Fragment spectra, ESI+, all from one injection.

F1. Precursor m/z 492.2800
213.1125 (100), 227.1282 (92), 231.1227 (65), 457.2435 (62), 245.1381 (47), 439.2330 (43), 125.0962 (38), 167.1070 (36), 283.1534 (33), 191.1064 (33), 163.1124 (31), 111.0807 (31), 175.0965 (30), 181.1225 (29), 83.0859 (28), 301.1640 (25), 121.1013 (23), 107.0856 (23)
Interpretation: Tentative composition C23H42NO10+. Elutes at 3.8 min.
Annotated peaks: 83.0859: C6H11+; 107.0856: C8H11+; 111.0807: C7H11O+; 163.1124: C11H15O+; 167.1070: C10H15O2+; 175.0965: C8H15O4+; 181.1225: C11H17O2+; 191.1064: C12H15O2+; 213.1125: C11H17O4+; 227.1282: C12H19O4+; 231.1227: C11H19O5+; 245.1381: C12H21O5+; 283.1534: C15H23O5+; 301.1640: C15H25O6+; 439.2330: C23H35O8+ (2 H2O + NH3 lost); 457.2435: C23H37O9+ (H2O + NH3 lost)

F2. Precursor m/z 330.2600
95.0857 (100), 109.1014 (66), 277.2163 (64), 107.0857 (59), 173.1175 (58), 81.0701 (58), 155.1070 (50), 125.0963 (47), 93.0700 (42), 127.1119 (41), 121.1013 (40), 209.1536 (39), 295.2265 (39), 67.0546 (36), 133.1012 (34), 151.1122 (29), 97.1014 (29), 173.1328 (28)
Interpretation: Fragments with one fitting formula: 127.1119 C8H15O+, 109.1014 C8H13+, 107.0857 C8H11+, 97.1014 C7H13+, 95.0857 C7H11+, 93.0700 C7H9+, 81.0701 C6H9+, 67.0546 C5H7+. Elutes at 3.8 min.

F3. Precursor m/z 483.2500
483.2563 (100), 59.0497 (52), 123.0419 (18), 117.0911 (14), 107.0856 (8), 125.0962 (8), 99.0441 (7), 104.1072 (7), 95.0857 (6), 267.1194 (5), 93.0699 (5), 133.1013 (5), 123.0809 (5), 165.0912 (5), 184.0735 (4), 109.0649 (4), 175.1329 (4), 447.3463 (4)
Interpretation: Fragments with one fitting formula: 117.0911 C6H13O2+, 109.0649 C7H9O+, 107.0856 C8H11+, 104.1072 C5H14NO+, 99.0441 C5H7O2+, 95.0857 C7H11+, 93.0699 C7H9+, 59.0497 C3H7O+. Elutes at 3.8 min.

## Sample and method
Sample origin: Homo sapiens
Instrument: Q Exactive
Preparation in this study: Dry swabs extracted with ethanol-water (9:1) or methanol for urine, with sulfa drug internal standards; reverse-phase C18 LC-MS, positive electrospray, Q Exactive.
Extract: ethanol-water (9:1)
Clinical group: healthy
Material: arm skin
Method: C18 positive ESI, Q Exactive
Project: Amerindians UrbanizationGradient
Repository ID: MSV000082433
